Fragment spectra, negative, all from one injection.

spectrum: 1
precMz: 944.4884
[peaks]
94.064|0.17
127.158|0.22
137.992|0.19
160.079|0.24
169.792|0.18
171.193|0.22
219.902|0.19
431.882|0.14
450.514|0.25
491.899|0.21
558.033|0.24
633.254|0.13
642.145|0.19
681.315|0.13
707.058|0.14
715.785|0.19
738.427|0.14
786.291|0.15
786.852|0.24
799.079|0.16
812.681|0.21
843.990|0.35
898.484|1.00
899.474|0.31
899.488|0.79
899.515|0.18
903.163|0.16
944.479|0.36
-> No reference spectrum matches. No confident formula. Neutral losses: CH3NO to 899.474, CH2O2 to 898.484. It comes off at 4.6 min. CE 10.

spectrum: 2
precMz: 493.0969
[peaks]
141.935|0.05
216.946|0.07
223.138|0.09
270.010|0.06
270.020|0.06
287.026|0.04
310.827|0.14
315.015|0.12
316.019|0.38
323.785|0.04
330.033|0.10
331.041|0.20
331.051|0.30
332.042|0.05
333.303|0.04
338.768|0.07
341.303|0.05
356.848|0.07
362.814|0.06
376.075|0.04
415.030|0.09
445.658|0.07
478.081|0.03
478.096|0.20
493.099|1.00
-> Best ion formula, uncertain: C22H21O13-. It comes off at 4.6 min. CE 10.

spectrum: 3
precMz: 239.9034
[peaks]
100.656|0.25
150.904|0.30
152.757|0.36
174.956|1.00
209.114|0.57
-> Reads as inorganic or metal-containing ion. A better scan would help confirm this. It comes off at 4.7 min. CE 10.

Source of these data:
MS platform: Waters SYNAPT G2-S
